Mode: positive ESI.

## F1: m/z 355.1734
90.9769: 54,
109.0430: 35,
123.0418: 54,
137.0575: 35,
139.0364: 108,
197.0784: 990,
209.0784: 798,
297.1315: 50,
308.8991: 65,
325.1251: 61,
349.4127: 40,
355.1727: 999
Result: Ranked ion formulas (unconfirmed): C16H28NaO7+, score 0.23. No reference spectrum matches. RT 2.9 min.

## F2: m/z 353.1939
90.9767: 45,
104.8936: 41,
123.0416: 539 C5H8NaO2+,
137.0572: 98 C6H10NaO2+,
179.1047: 387 C9H16NaO2+,
181.0835: 999 C8H14NaO3+,
195.0998: 135 C9H16NaO3+,
217.0816: 40,
223.0940: 271 C10H16NaO4+,
235.1293: 282,
237.1098: 72 C11H18NaO4+,
288.9290: 93,
293.1717: 53 C15H26NaO4+ loss of C2H4O2,
295.1513: 182 C14H24NaO5+ loss of C3H6O,
299.0952: 41,
321.1264: 52,
323.1467: 57 C15H24NaO6+ loss of C2H6,
335.1837: 68 C17H28NaO5+ loss of H2O,
353.1935: 922 C17H30NaO6+ (precursor)
Result: Likely formula C17H30O6 ([M+Na]+, ion C17H30NaO6+). Estimated probability 0.87. RT 3.0 min.

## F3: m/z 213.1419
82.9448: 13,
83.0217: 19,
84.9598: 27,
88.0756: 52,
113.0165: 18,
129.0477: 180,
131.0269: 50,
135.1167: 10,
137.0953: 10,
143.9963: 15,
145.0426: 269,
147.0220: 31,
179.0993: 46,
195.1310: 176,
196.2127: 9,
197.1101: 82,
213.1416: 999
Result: Losses from the precursor: H2O to 195.1310. Formula: undetermined. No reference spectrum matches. RT 3.1 min.

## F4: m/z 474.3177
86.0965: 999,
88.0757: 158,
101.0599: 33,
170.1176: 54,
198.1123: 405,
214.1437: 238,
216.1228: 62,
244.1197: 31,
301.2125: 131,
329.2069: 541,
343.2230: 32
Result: Low-mass fragments fit 170.1176 C9H16NO2+, 88.0757 C4H10NO+, 86.0965 C5H12N+. Possible markers: 86.0965 (leucine or isoleucine immonium). Ranked ion formulas (unconfirmed): C23H44N3O7+, score 0.21. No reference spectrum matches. RT 3.2 min.

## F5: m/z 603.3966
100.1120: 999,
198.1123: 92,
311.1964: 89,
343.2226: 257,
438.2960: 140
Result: Low-mass fragments fit 100.1120 C6H14N+. Ranked ion formulas (unconfirmed): C29H55N4O9+, score 0.36. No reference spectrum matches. RT 3.3 min.

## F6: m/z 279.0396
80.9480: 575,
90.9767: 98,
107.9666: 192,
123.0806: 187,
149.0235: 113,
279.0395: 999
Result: Likely inorganic or metal-containing ion. Estimated probability 0.80. RT 3.5 min.

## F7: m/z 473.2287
111.0916: 21 C6H11N2+,
165.0547: 216 C9H9O3+,
195.0651: 466 C10H11O4+,
208.0972: 16,
221.0811: 16,
238.1078: 20 C12H16NO4+,
277.1539: 40 C15H21N2O3+,
307.1647: 78 C16H23N2O4+,
473.2280: 999 C25H33N2O7+ (precursor)
Result: Likely formula C25H32N2O7 ([M+H]+, ion C25H33N2O7+). Estimated probability 0.70. RT 3.7 min.

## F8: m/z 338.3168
84.0809: 189 C5H10N+,
86.0965: 35,
100.0757: 925 C5H10NO+,
110.0964: 237 C7H12N+,
129.1385: 49 C7H17N2+,
155.1174: 51 C8H15N2O+,
169.1331: 114 C9H17N2O+,
170.1901: 336 C11H24N+,
208.2060: 256 C14H26N+,
210.1852: 56 C13H24NO+,
210.2212: 162 C14H28N+,
224.2373: 79 C15H30N+,
232.9279: 34,
238.2165: 56 C15H28NO+,
250.9385: 29,
267.2425: 28,
269.2586: 53 C16H33N2O+ loss of C4H7N,
338.3165: 999 C20H40N3O+ (precursor)
Result: Ion formula probably C20H40N3O+. Estimated probability 0.61. RT 3.8 min.

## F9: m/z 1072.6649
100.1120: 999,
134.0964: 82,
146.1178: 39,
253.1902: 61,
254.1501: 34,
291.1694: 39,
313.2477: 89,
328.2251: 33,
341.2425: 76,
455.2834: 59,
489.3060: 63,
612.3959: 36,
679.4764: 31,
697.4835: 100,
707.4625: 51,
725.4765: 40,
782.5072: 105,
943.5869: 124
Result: Low-mass fragments fit 134.0964 C9H12N+, 100.1120 C6H14N+. Formula: undetermined. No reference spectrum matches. RT 3.9 min.

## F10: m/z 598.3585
87.0441: 53 C4H7O2+,
89.0597: 691 C4H9O2+,
107.0489: 35,
121.0646: 83 C8H9O+,
133.0648: 87 C9H9O+,
133.0858: 446 C6H13O3+,
135.0803: 576 C9H11O+,
161.0960: 449 C11H13O+,
163.1118: 30,
177.1118: 60 C8H17O4+,
179.1064: 48 C11H15O2+,
187.1116: 45 C13H15O+,
205.1224: 170 C13H17O2+,
207.1382: 30,
223.1329: 578 C13H19O3+,
249.1486: 35,
267.1589: 999 C15H23O4+,
311.1850: 774 C17H27O5+,
355.2116: 377 C19H31O6+,
399.2377: 40 C21H35O7+,
581.3317: 32
Result: [M+NH4]+ of C31H48O10; a weak lead is CC(C)(c1ccc(OCCOCCOCCOCCO)cc1)c1ccc(OCCOCCOCCOCCO)cc1 or something close to it. Estimated probability 0.51. RT 4.0 min.
Structure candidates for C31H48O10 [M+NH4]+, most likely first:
- CC(C)(c1ccc(OCCOCCOCCOCCO)cc1)c1ccc(OCCOCCOCCOCCO)cc1 (0.37)
- CCC(c1ccc(OCCOCCOCCOCCO)cc1)c1ccc(OCCOCCOCCOCCO)cc1 (0.07)
- CC(C)(c1ccc(OCCOCCOCCO)cc1)c1ccc(OCCOCCOCCOCCO)c(CCO)c1 (0.03)
- none of these (0.53)

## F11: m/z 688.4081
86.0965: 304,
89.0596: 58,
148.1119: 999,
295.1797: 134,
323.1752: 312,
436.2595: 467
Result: Low-mass fragments fit 148.1119 C10H14N+, 89.0596 C4H9O2+, 86.0965 C5H12N+. Possible markers: 86.0965 (leucine or isoleucine immonium). Formula: undetermined. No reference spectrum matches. RT 4.0 min.

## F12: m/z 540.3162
87.0441: 80 C4H7O2+,
89.0597: 658 C4H9O2+,
133.0858: 442 C6H13O3+,
167.0855: 59 C13H11+,
169.0647: 38,
169.1011: 157 C13H13+,
177.1120: 118 C8H17O4+,
179.0853: 109 C14H11+,
182.0725: 35,
195.0802: 72 C14H11O+,
197.0959: 999 C14H13O+,
223.1116: 100 C16H15O+,
241.1221: 380 C16H17O2+,
285.1480: 91 C18H21O3+,
523.2892: 101 C28H43O9+ loss of NH3
Result: Likely formula C28H42O9 ([M+NH4]+, ion C28H46NO9+). Estimated probability 0.89. RT 4.1 min.
Structure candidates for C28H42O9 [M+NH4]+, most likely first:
- OCCOCCOCCOCCOCCOCCOCCOCCOc1ccccc1-c1ccccc1 (in silico) (0.11)
- OCCOCCOCCOCCOCCOCCOCCOCCOc1ccc(-c2ccccc2)cc1 (in silico) (0.03)
- none of these (0.86)

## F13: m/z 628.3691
87.0440: 129 C4H7O2+,
89.0598: 659 C4H9O2+,
131.0702: 40 C6H11O3+,
133.0859: 464 C6H13O3+,
141.0698: 32,
167.0854: 61 C13H11+,
169.0646: 36,
169.1011: 157 C13H13+,
177.1120: 125 C8H17O4+,
179.0855: 123 C14H11+,
195.0802: 76 C14H11O+,
197.0960: 999 C14H13O+,
223.1118: 130 C16H15O+,
241.1222: 364 C16H17O2+,
285.1485: 92 C18H21O3+,
611.3437: 50 C32H51O11+ loss of NH3
Result: Ion formula probably C32H54NO11+. Estimated probability 0.51. RT 4.1 min.

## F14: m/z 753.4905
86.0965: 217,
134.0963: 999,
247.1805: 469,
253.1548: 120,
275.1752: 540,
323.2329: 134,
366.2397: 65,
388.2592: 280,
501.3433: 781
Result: Low-mass fragments fit 134.0963 C9H12N+, 86.0965 C5H12N+. Possible markers: 86.0965 (leucine or isoleucine immonium). Ranked ion formulas (unconfirmed): C40H69N2O11+, score 0.29. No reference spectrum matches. RT 4.2 min.

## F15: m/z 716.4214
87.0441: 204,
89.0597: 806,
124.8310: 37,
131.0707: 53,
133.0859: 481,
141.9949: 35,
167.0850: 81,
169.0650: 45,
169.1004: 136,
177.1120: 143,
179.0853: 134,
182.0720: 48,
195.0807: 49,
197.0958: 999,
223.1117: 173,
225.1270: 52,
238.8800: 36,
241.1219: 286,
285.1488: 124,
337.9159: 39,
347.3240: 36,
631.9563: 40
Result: Ranked ion formulas (unconfirmed): C36H62NO13+, score 0.59. The first would be C36H58O13 as [M+NH4]+. Under C36H62NO13+: fragments: 285.1488 C18H21O3+, 241.1219 C16H17O2+, 225.1270 C16H17O+, 223.1117 C16H15O+, 197.0958 C14H13O+, 195.0807 C14H11O+, 179.0853 C14H11+, 177.1120 C8H17O4+, 169.1004 C13H13+, 169.0650 C12H9O+, 167.0850 C13H11+, 133.0859 C6H13O3+, 131.0707 C6H11O3+, 89.0597 C4H9O2+, 87.0441 C4H7O2+. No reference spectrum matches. RT 4.2 min.

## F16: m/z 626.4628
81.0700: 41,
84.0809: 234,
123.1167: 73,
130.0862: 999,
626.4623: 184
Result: Ranked ion formulas (unconfirmed): C35H64NO8+, score 0.82. Under C35H64NO8+: peaks explained: 123.1167 C9H15+, 81.0700 C6H9+. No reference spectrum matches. RT 4.2 min.

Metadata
Source: Tunicata
Acquired on: Q Exactive
Preparation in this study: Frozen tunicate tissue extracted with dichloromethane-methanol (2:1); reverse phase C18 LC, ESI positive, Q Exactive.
Extract: dichloromethane-methanol (2:1)
Material: tunicate tissue
Method: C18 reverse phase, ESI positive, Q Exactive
Data set: IIN OSU South African Tunicate samples curated
